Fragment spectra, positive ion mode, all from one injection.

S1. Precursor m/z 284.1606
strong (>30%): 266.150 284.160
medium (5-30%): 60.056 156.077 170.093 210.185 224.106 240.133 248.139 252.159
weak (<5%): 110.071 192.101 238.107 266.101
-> Neutral losses: H2O to 266.150. Fragments with one fitting formula: 170.093 C7H12N3O2+, 156.077 C6H10N3O2+, 110.071 C5H8N3+. It comes off at 136 s.

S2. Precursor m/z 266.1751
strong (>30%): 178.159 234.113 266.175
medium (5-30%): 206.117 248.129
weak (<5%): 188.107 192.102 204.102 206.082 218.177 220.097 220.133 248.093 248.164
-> The ion is C15H24NO3+. It comes off at 136 s.

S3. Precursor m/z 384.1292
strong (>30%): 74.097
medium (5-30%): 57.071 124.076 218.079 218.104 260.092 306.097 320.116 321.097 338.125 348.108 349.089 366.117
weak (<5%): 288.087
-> Best ion formula, uncertain: C17H22NO9+. This scan alone may not settle the call. Confidence 0.70. It comes off at 136 s.
Assigned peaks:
57.071 C4H9+
74.097 C4H12N+
124.076 C7H10NO+
260.092 C14H14NO4+
288.087 C15H14NO5+
306.097 C15H16NO6+
338.125 C16H20NO7+
348.108 C17H18NO7+

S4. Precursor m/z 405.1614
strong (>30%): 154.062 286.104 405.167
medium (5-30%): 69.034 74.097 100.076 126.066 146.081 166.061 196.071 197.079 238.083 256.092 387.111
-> Fragments with one fitting formula: 154.062 C6H8N3O2+, 146.081 C6H12NO3+, 126.066 C5H8N3O+, 100.076 C5H10NO+, 69.034 C4H5O+. It comes off at 137 s.

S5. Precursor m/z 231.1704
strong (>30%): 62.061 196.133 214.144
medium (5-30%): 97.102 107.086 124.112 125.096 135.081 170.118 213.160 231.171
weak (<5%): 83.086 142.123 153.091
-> [M+H]+ of C11H22N2O3; best candidate, uncertain: N'-(2-hydroxyethyl)nonanediamide, NC(=O)CCCCCCCC(=O)NCCO. Confidence 0.52. It comes off at 138 s.
Assigned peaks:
62.061 C2H8NO+
97.102 C7H13+
107.086 C8H11+
124.112 C8H14N+
125.096 C8H13O+
135.081 C9H11O+
142.123 C8H16NO+
170.118 C9H16NO2+
196.133 C11H18NO2+
213.160 C11H21N2O2+
214.144 C11H20NO3+
231.171 C11H23N2O3+ (precursor)
Structure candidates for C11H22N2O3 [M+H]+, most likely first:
N'-(2-hydroxyethyl)nonanediamide, NC(=O)CCCCCCCC(=O)NCCO, p=52%
other, p=48%

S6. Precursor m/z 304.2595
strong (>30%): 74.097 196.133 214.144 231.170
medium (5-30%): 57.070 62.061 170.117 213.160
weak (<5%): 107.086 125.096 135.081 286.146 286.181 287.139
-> Fragments with one fitting formula: 74.097 C4H12N+, 57.070 C4H9+. It comes off at 138 s.

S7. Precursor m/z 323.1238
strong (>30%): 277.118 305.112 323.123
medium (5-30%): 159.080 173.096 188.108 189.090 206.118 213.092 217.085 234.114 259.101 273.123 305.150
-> Neutral losses: CH2O2 to 277.118. It comes off at 138 s.

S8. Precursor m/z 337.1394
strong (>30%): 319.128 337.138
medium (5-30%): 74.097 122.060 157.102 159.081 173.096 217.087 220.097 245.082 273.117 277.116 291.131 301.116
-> Fragments with one fitting formula: 157.102 C12H13+, 122.060 C7H8NO+, 74.097 C4H12N+. It comes off at 138 s.

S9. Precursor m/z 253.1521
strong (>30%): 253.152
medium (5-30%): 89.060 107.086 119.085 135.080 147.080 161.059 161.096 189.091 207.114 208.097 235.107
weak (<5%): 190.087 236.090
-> Ion C11H22N2NaO3+, likely [M+Na]+ of C11H22N2O3; structure open. Another ion of the same compound would help confirm this. Confidence 0.90. It comes off at 139 s.
Assigned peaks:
107.086 C8H11+
119.085 C9H11+
135.080 C9H11O+
147.080 C10H11O+
161.096 C11H13O+
253.152 C11H22N2NaO3+ (precursor)

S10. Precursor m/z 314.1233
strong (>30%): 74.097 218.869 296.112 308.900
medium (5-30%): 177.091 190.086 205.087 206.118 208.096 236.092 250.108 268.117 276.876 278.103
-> The ion is C14H20NO7+. This scan alone may not settle the call. Confidence 0.97. It comes off at 140 s.
Assigned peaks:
177.091 C11H13O2+
190.086 C11H12NO2+
205.087 C12H13O3+
206.118 C12H16NO2+
236.092 C12H14NO4+
250.108 C13H16NO4+
278.103 C14H16NO5+

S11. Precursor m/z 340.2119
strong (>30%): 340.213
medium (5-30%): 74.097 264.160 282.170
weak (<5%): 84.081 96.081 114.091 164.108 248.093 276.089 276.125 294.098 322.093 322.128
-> Best ion formula, uncertain: C18H30NO5+. Confidence 0.76. It comes off at 141 s.
Assigned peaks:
74.097 C4H12N+
84.081 C5H10N+
96.081 C6H10N+
114.091 C6H12NO+
164.108 C10H14NO+
264.160 C15H22NO3+
340.213 C18H30NO5+ (precursor)

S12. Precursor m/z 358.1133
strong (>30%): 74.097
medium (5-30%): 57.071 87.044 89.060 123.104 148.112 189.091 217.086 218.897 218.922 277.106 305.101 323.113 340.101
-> Best ion formula, uncertain: C15H20NO9+. This scan alone may not settle the call. Confidence 0.82. It comes off at 142 s.
Assigned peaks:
57.071 C4H9+
74.097 C4H12N+
87.044 C4H7O2+
89.060 C4H9O2+
148.112 C10H14N+
189.091 C12H13O2+
217.086 C13H13O3+

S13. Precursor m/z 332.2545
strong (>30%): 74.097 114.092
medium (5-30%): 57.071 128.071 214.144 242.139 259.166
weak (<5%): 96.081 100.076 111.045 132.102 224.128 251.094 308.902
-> Best ion formula, uncertain: C16H34N3O4+. Confidence 0.61. It comes off at 142 s.
Assigned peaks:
57.071 C4H9+
74.097 C4H12N+
114.092 C6H12NO+
128.071 C6H10NO2+
214.144 C11H20NO3+
259.166 C12H23N2O4+

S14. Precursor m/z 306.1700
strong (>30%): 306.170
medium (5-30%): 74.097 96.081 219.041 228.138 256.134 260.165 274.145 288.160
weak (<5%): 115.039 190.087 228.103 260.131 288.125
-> Ion C17H24NO4+, likely [M+H]+ of C17H23NO4; structure open. Confidence 0.81. It comes off at 143 s.
Assigned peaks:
74.097 C4H12N+
96.081 C6H10N+
115.039 C5H7O3+
190.087 C11H12NO2+
228.103 C14H14NO2+
228.138 C15H18NO+
256.134 C16H18NO2+
260.165 C16H22NO2+
274.145 C16H20NO3+
288.160 C17H22NO3+
306.170 C17H24NO4+ (precursor)

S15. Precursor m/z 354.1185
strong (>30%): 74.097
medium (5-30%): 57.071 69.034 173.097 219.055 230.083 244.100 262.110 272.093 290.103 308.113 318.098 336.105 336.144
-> Best ion formula, uncertain: C16H20NO8+. Confidence 0.79. It comes off at 143 s.
Assigned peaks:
57.071 C4H9+
69.034 C4H5O+
74.097 C4H12N+
173.097 C12H13O+
272.093 C15H14NO4+
290.103 C15H16NO5+
308.113 C15H18NO6+
318.098 C16H16NO6+

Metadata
Source given for the study: environmental samples
Instrument: Q Exactive
Study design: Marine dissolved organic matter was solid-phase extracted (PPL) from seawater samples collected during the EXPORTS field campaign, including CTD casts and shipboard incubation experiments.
Setting: shipboard incubation experiment
Depth: 125m
Method: LC-MS/MS positive mode, Q Exactive
Material: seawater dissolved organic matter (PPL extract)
Time: start (T0)
Title: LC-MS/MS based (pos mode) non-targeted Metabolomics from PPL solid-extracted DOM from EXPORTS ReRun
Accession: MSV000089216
